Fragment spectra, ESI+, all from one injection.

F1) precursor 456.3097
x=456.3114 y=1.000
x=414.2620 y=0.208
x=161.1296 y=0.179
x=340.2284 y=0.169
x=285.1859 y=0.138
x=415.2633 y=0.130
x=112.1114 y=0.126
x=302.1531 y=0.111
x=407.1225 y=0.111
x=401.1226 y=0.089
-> Mass differences fit C3H6 to 414.2620. Small ions: 112.1114 C7H14N+. No confident formula. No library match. Elutes at 4.4 min.

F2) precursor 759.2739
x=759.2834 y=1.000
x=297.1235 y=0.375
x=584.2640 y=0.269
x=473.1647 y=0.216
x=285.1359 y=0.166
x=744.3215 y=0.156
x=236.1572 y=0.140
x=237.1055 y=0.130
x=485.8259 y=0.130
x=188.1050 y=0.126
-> No confident formula. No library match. Elutes at 4.4 min.

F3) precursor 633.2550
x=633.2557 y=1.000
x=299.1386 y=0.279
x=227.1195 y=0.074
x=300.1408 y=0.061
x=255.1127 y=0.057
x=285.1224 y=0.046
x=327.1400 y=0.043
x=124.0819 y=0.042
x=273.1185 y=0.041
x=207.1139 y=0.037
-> Best ion formula, uncertain: C33H37N4O9+. This spectrum alone may not be enough to confirm it. Estimated probability 0.56. Elutes at 4.8 min.
Annotated peaks: 255.1127 = C15H15N2O2+ | 285.1224 = C16H17N2O3+ | 299.1386 = C17H19N2O3+ | 327.1400 = C11H23N2O9+ | 633.2557 = C33H37N4O9+ precursor

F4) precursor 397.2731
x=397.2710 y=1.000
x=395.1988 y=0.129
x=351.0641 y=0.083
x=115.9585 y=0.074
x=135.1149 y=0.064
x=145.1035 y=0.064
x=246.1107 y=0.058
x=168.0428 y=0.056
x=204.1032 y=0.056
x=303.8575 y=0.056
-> Best ion formula, uncertain: C24H38NaO3+. This scan alone may not settle the call. Elutes at 4.6 min.

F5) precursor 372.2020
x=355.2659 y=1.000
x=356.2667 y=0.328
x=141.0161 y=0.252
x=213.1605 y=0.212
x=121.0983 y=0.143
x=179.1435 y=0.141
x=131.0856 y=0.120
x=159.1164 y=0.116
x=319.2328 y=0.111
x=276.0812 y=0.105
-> Best ion formula, uncertain: C18H30NO7+. Much of the strong signal is not assigned to this ion. Elutes at 4.2 min.

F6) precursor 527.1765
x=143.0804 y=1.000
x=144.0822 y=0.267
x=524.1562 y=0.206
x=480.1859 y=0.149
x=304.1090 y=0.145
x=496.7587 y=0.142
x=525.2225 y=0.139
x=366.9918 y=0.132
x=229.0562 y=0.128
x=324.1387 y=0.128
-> Small ions: 143.0804 C6H11N2O2+. No confident formula. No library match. Elutes at 4.3 min.

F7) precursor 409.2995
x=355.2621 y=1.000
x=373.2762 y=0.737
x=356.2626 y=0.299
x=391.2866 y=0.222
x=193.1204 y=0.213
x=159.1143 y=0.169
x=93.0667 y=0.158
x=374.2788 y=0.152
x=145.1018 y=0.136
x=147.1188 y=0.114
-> Mass differences fit H2O to 391.2866, 2 H2O to 373.2762. Small ions: 145.1018 C11H13+. No confident formula. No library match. Elutes at 4.7 min.

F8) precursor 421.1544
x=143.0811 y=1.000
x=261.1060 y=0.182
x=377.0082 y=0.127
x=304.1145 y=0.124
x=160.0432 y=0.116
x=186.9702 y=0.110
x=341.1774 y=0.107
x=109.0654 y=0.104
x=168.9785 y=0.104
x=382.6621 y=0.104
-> Ion formula C22H22ClN6O+; adduct and structure open. This scan alone may not settle the call. Elutes at 4.0 min.

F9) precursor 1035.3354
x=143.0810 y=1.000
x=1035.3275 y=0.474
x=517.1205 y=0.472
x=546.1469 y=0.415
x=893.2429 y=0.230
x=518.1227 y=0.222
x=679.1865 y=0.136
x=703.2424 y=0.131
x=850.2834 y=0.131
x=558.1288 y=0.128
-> Best ion formula, uncertain: C46H55N10O14S2+. Likely class: Peptidomimetics. Estimated probability 0.60. Elutes at 4.6 min.
Annotated peaks: 143.0810 = C6H11N2O2+ | 1035.3275 = C46H55N10O14S2+ precursor
Possible structures for C46H54N10O14S2 [M+H]+ (probability): 38% CCN1CCN(C(=O)NC(C(=O)NC2C(=O)N3C2SC(C)(C)C3C(=O)N2C(C(NC(=O)C(NC(=O)N3CCN(CC)C(=O)C3=O)c3ccccc3)C(=O)O)SC(C)(C)C2C(=O)O)c2ccccc2)C(=O)C1=O | 62% none of these

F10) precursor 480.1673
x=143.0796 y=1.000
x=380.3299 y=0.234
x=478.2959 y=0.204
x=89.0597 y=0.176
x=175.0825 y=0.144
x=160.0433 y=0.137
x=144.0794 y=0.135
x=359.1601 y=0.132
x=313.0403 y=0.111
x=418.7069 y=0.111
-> Small ions: 89.0597 C4H9O2+. Often a marker: 89.0597 (polyethylene glycol unit); isomers are possible. No confident formula. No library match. Elutes at 4.1 min.

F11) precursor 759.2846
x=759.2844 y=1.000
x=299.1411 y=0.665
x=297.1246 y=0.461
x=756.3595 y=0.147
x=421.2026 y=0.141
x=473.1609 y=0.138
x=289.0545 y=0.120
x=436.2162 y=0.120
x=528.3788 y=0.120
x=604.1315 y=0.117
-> Likely formula C39H42N4O12 ([M+H]+, ion C39H43N4O12+). Likely class: Tetrapyrroles and derivatives. This scan alone may not settle the call. Estimated probability 0.82. Elutes at 4.4 min.
Annotated peaks: 604.1315 = C30H24N2O12+• | 759.2844 = C39H43N4O12+ precursor

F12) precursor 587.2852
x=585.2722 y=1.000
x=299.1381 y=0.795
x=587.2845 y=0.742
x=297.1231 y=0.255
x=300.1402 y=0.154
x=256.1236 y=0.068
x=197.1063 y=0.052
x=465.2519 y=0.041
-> Likely formula C33H38N4O6 ([M+H]+, ion C33H39N4O6+). Elutes at 4.8 min.

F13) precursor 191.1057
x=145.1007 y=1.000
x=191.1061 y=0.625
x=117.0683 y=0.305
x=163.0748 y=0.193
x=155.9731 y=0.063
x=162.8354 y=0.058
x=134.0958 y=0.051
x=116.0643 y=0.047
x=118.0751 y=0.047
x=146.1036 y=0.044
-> Ion formula C12H15O2+; adduct and structure open. This scan alone may not settle the call. Estimated probability 0.95. Elutes at 3.8 min.
Annotated peaks: 145.1007 = C11H13+ (loss of CH2O2) | 163.0748 = C10H11O2+ (loss of C2H4) | 191.1061 = C12H15O2+ precursor

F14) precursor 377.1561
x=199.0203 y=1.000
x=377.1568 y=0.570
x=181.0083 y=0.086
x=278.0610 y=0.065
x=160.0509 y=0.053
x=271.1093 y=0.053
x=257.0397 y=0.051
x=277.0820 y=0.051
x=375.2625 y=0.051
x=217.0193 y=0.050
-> Likely formula C18H26O7 ([M+Na]+, ion C18H26NaO7+). This scan alone may not settle the call. Estimated probability 0.74. Elutes at 4.2 min.
Annotated peaks: 199.0203 = C6H8NaO6+ (loss of C12H18O) | 377.1568 = C18H26NaO7+ precursor
Possible structures for C18H26O7 [M+Na]+ (probability): 23% Propofol .beta.-Glucuronide, CC(C)c1cccc(C(C)C)c1OC1OC(C(=O)O)C(O)C(O)C1O | 77% none of these

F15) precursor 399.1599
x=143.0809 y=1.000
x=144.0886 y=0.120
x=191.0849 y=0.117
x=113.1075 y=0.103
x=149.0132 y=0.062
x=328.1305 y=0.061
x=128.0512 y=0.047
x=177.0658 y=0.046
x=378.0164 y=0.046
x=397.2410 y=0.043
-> Small ions: 143.0809 C6H11N2O2+, 113.1075 C6H13N2+. No confident formula. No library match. Elutes at 4.2 min.

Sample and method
Organism or sample type: Homo sapiens
MS platform: maXis
Study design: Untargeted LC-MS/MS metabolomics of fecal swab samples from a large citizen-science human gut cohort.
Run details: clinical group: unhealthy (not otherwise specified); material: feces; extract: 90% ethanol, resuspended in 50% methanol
Data set: AmericanGut3K dataset
Tags: Fecal
MassIVE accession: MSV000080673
